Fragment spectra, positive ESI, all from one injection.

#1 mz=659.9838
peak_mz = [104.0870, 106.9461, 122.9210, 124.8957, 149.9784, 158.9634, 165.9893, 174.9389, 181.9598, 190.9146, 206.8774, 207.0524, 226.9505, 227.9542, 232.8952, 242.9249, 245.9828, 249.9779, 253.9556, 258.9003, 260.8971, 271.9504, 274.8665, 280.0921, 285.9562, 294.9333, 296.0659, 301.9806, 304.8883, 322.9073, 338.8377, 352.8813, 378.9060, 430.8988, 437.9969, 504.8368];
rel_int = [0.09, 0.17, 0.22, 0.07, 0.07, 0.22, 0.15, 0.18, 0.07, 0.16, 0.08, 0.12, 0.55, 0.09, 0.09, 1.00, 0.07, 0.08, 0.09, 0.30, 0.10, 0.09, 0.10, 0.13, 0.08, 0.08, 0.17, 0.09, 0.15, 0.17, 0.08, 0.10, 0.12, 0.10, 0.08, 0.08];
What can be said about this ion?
Likely inorganic or metal-containing ion. Estimated probability 0.65. Eluted at 14 s.

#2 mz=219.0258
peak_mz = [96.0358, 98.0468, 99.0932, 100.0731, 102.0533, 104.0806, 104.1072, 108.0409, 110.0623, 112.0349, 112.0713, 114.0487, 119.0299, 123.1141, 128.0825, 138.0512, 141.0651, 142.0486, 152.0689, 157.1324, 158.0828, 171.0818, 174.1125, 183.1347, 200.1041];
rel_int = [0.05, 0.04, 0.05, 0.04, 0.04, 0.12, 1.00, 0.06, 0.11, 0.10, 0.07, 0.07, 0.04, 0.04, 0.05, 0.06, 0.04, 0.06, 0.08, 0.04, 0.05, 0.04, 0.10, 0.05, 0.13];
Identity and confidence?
Fragments with one fitting formula: 142.0486 C6H8NO3+. Eluted at 16 s.

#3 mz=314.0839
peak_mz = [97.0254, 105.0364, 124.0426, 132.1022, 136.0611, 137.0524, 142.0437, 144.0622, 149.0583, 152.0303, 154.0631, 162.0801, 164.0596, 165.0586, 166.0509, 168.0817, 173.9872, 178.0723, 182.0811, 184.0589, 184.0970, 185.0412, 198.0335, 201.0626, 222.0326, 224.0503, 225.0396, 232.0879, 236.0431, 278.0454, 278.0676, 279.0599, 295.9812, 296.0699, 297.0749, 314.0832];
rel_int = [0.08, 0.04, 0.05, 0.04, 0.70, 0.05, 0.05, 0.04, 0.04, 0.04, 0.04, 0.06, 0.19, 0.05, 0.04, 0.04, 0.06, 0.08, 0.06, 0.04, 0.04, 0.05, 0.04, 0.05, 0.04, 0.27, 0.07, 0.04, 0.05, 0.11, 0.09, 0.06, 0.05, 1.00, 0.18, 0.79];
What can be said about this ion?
Best ion formula, uncertain: C12H13N5NaO4+. This scan alone may not settle the call. Eluted at 22 s.

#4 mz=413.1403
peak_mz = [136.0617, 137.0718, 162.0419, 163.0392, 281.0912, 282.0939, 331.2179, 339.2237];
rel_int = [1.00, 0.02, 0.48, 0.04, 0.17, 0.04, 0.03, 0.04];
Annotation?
[M+H]+ of C15H20N6O8, probably N6-Threonylcarbamoyladenosine, CC(O)C(NC(=O)Nc1ncnc2c1ncn2C1OC(CO)C(O)C1O)C(=O)O. Likely class: Purine nucleosides. Estimated probability 0.73. Eluted at 142 s.
Annotated peaks: 281.0912: C14H11N5O2+•; 162.0419: C8H6N2O2+•; 136.0617: C5H6N5+ protonated adenine
Structure candidates for C15H20N6O8 [M+H]+, most likely first: N6-Threonylcarbamoyladenosine, CC(O)C(NC(=O)Nc1ncnc2c1ncn2C1OC(CO)C(O)C1O)C(=O)O (0.73); not listed (0.27)

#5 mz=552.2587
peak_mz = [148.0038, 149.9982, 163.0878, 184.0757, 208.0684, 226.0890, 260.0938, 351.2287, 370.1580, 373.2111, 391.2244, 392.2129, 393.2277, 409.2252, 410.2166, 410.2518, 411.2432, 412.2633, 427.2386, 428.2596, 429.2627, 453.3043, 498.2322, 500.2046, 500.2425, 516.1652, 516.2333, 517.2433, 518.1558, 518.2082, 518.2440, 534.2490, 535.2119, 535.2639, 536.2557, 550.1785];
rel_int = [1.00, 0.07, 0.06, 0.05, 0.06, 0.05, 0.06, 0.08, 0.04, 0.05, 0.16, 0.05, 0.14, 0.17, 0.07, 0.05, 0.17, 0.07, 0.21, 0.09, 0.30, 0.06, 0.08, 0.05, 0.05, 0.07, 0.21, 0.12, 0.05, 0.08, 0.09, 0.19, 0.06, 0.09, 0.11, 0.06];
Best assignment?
Ion C26H43NNaO8S+, likely [M+Na]+ of C26H43NO8S; structure open. Likely class: Steroids and steroid derivatives. Estimated probability 0.71. Eluted at 234 s.
Annotated peaks: 534.2490: C26H41NNaO7S+ loss of H2O; 427.2386: C22H37NO5S+•; 411.2432: C22H37NO4S+•; 409.2252: C19H37O7S+ loss of C7H6NNaO; 260.0938: C11H18NO4S+; 226.0890: C11H16NO2S+; 149.9982: C5H5NNaOS+; 148.0038: C2H7NNaO3S+

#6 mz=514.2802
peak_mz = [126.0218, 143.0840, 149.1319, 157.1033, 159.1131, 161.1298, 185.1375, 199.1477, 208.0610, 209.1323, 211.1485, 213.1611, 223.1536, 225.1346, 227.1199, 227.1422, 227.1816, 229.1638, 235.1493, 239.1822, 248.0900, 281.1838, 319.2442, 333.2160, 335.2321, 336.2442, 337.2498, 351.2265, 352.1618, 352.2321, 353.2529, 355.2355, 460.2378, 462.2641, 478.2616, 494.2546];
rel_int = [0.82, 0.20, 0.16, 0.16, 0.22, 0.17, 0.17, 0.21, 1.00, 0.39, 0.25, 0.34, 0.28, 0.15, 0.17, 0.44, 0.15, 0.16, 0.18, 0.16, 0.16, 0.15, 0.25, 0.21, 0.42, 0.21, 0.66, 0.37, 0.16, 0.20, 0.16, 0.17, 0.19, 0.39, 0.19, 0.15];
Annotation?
Ion C26H44NO7S+, likely [M+H]+ of C26H43NO7S; structure open. Likely class: Steroids and steroid derivatives. Estimated probability 0.80. Eluted at 236 s.
Annotated peaks: 478.2616: C26H40NO5S+ loss of 2 H2O; 355.2355: C19H33NO5+•; 353.2529: C17H37O7+ loss of C9H7NS; 352.2321: C16H34NO7+ loss of C10H10S; 337.2498: C24H33O+ loss of C2H11NO6S; 336.2442: C24H32O+•; 319.2442: C21H35S+ loss of C5H9NO7; 248.0900: C13H14NO4+; 239.1822: C15H27S+; 235.1493: C15H23S+; 227.1816: C14H27S+; 227.1422: C16H19O+; 225.1346: C12H19NO3+•; 223.1536: C10H23O5+; 211.1485: C16H19+; 209.1323: C16H17+; 199.1477: C15H19+; 157.1033: C9H17S+; 149.1319: C11H17+; 143.0840: C11H11+; 126.0218: C2H8NO3S+
Structure candidates for C26H43NO7S [M+H]+, most likely first: 7-oxo-taurodeoxycholate, CC(CCC(=O)NCCS(=O)(=O)O)C1CCC2C3C(=O)CC4CC(O)CCC4(C)C3CC(O)C12C (0.16); CC(CCC(=O)NCCS(=O)(=O)O)C1CCC23C4C(CC(O)C12C)C1(C)CCC(O)CC1CC43O (0.06); not listed (0.78)

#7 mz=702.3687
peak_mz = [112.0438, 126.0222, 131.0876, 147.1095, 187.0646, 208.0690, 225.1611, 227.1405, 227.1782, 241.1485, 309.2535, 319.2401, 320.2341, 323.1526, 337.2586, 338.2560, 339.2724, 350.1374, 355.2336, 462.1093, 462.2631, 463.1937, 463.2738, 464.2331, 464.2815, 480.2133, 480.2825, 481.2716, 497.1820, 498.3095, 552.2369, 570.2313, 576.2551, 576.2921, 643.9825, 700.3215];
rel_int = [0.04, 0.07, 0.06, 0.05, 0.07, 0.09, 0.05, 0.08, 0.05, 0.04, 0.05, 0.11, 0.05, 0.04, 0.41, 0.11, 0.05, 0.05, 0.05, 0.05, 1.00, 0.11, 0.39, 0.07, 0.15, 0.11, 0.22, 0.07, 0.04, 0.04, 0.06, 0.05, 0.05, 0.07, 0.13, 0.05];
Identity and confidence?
Unassigned. Eluted at 239 s.

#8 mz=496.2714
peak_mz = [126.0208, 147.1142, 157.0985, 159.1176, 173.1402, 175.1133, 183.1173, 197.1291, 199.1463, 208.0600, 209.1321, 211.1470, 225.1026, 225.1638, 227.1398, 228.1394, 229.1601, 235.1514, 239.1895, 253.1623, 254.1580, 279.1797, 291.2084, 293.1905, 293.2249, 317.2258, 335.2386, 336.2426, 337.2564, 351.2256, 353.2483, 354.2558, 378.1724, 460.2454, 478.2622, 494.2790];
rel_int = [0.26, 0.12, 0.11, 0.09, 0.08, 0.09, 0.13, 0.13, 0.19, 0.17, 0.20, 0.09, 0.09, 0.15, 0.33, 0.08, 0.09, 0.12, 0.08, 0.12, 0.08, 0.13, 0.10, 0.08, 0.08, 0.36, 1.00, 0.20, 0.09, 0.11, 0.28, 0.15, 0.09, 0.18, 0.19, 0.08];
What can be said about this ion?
Tentatively 7-oxo-taurodeoxycholate, CC(CCC(=O)NCCS(=O)(=O)O)C1CCC2C3C(=O)CC4CC(O)CCC4(C)C3CC(O)C12C or a related isomer (C26H43NO7S, [M+H-H2O]+). Likely class: Steroids and steroid derivatives. Estimated probability 0.52. Eluted at 241 s.
Annotated peaks: 478.2622: C26H40NO5S+ loss of H2O; 378.1724: C20H28NO4S+ loss of C6H14O2; 335.2386: C21H35OS+ loss of C5H7NO5; 317.2258: C24H29+ loss of C2H13NO6S; 293.2249: C22H29+; 293.1905: C18H29OS+; 279.1797: C13H27O6+; 254.1580: C10H24NO6+; 235.1514: C15H23S+; 229.1601: C13H25OS+; 228.1394: C12H22NOS+; 225.1638: C17H21+; 211.1470: C16H19+; 209.1321: C16H17+; 208.0600: C10H10NO4+; 199.1463: C15H19+; 126.0208: C2H8NO3S+
Structure candidates, most likely first: 7-oxo-taurodeoxycholate, CC(CCC(=O)NCCS(=O)(=O)O)C1CCC2C3C(=O)CC4CC(O)CCC4(C)C3CC(O)C12C as [M+H-H2O]+ (0.28); CC(CCC(=O)NCCS(=O)(=O)O)C1CCC2C3=CCC4CC(O)CCC4(C)C3CC(=O)C21C as [M+H]+ (in silico) (0.09); not listed (0.63)

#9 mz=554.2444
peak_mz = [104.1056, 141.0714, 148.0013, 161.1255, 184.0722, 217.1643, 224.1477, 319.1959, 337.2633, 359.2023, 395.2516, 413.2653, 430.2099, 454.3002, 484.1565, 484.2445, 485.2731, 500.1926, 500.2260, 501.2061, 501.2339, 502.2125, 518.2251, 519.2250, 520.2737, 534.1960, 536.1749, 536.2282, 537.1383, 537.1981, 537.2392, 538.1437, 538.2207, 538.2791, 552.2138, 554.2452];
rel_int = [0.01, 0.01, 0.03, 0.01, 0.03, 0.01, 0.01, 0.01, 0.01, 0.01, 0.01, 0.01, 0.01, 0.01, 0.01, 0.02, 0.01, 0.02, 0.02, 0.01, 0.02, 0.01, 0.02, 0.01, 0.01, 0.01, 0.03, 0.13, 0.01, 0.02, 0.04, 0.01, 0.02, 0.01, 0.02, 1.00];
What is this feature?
Best ion formula, uncertain: C29H36N3O8+. This scan alone may not settle the call. Eluted at 260 s.

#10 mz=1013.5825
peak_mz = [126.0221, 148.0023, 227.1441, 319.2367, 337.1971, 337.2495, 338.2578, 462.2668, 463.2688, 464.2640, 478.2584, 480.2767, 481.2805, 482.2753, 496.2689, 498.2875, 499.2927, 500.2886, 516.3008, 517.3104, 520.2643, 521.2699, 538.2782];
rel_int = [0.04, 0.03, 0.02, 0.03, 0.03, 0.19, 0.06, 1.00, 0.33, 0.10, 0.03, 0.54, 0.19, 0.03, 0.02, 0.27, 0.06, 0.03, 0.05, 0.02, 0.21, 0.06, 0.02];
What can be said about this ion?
Best ion formula, uncertain: C52H89N2O13S2+. This ion alone may not settle the call. Estimated probability 0.56. Eluted at 264 s.
Annotated peaks: 126.0221: C2H8NO3S+

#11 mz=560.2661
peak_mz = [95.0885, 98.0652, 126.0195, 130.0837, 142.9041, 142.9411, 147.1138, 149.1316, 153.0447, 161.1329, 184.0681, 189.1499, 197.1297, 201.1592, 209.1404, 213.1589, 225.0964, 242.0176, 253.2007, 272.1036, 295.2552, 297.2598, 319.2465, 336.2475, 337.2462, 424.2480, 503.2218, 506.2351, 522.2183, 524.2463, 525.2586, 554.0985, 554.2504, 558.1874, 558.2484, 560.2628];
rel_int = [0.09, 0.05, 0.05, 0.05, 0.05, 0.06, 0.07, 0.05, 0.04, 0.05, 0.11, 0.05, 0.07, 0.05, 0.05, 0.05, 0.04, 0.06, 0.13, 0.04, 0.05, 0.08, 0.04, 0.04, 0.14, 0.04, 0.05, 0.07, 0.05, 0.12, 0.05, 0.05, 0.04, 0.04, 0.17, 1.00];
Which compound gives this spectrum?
Precursor loses 2 H2O to 524.2463, 3 H2O to 506.2351. Fragments with one fitting formula: 149.1316 C11H17+. Eluted at 268 s.

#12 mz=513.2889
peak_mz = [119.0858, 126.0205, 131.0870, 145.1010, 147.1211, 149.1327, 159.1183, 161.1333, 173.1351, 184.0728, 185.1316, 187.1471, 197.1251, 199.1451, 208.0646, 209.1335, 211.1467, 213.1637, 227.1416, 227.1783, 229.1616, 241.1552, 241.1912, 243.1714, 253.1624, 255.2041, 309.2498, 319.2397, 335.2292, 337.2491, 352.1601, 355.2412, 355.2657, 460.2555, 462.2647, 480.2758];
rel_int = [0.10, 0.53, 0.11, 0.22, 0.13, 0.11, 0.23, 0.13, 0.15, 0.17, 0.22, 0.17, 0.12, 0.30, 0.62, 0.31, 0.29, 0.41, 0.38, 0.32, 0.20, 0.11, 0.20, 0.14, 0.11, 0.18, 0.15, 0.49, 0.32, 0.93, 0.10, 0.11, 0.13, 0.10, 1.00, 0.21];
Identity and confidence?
Best ion formula, uncertain: C27H45O7S+. This scan alone may not settle the call. Eluted at 270 s.

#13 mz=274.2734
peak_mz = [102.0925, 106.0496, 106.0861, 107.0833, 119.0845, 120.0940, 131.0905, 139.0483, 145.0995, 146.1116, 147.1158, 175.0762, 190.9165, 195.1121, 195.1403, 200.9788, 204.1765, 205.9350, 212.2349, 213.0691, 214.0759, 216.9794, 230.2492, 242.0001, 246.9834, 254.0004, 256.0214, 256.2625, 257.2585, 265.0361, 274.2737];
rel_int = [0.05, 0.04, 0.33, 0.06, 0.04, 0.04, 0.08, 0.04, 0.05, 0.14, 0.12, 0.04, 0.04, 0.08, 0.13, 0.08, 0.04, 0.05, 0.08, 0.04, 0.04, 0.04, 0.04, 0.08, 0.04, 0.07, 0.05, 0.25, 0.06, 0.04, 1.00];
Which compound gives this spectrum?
The ion is C16H36NO2+. Eluted at 287 s.

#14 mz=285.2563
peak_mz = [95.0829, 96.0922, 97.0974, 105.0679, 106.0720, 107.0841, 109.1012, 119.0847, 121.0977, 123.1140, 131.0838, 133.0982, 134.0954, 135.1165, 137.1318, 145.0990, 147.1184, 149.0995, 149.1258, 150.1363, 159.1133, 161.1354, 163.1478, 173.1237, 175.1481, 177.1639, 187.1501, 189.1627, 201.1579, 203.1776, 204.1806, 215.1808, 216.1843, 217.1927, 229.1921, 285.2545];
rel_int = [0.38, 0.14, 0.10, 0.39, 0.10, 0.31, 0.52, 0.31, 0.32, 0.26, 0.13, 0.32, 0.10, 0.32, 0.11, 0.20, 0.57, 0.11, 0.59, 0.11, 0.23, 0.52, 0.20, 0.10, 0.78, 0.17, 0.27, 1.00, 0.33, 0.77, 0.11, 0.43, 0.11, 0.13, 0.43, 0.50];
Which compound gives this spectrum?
The ion is C21H33+. This scan alone may not settle the call. Much of the strong signal is not assigned to this ion. Eluted at 289 s.

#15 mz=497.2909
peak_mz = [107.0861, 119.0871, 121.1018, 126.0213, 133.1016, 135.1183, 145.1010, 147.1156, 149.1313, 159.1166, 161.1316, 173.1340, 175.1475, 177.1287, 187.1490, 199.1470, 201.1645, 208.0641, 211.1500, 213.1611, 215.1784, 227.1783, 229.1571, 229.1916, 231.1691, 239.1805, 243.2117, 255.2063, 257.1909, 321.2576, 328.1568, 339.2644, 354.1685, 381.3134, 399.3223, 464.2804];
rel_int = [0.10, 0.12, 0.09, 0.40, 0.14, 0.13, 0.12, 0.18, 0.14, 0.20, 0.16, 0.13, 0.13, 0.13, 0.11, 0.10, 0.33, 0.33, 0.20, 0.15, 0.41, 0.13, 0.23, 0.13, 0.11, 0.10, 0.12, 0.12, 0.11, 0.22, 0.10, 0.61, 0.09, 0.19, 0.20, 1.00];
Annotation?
The ion is C27H45O6S+. This scan alone may not settle the call. Eluted at 293 s.

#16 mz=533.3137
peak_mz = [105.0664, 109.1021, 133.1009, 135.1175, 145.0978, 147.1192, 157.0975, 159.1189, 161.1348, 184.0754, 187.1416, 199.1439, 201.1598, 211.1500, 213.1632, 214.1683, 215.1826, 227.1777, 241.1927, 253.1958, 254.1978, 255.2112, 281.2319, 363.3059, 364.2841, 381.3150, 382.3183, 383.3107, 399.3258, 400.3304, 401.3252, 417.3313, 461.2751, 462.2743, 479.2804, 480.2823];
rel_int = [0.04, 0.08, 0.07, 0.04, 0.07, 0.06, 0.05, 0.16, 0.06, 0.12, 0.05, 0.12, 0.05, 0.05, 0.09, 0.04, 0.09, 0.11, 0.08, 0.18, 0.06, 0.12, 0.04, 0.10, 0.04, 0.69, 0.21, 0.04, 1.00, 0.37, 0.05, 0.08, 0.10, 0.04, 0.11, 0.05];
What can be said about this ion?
Tentatively CC(CCCC(CO)CO)C1CCC2C3C(O)CC4CC(OS(=O)(=O)O)CCC4(C)C3CC(O)C12C or a related isomer (C27H48O8S, [M+H]+). Likely class: Steroids and steroid derivatives. Estimated probability 0.52. Eluted at 294 s.
Annotated peaks: 479.2804: C27H43O5S+ loss of 3 H2O; 401.3252: C23H45O5+ loss of C4H4O3S; 399.3258: C24H47O2S+ loss of C3H2O6; 381.3150: C24H45OS+ loss of C3H4O7; 363.3059: C24H43S+ loss of C3H6O8; 255.2112: C19H27+; 241.1927: C18H25+; 227.1777: C17H23+; 215.1826: C13H27S+; 213.1632: C16H21+; 211.1500: C13H23S+; 161.1348: C9H21S+; 159.1189: C9H19S+; 147.1192: C8H19S+; 133.1009: C10H13+
Structure candidates for C27H48O8S [M+H]+, most likely first: 5b-Cyprinol sulfate, CC(CCCC(CO)COS(=O)(=O)O)C1CCC2C3C(O)CC4CC(O)CCC4(C)C3CC(O)C12C (0.25); CC(CCCC(CO)CO)C1CCC2C3C(O)CC4CC(OS(=O)(=O)O)CCC4(C)C3CC(O)C12C (0.09); CC(CO)C(CCC(C)C1CCC2C3C(O)CC4CC(O)CCC4(C)C3CC(O)C12C)OS(=O)(=O)O (in silico) (0.03); not listed (0.63)

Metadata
Source given for the study: animalia
Acquired on: maXis
Preparation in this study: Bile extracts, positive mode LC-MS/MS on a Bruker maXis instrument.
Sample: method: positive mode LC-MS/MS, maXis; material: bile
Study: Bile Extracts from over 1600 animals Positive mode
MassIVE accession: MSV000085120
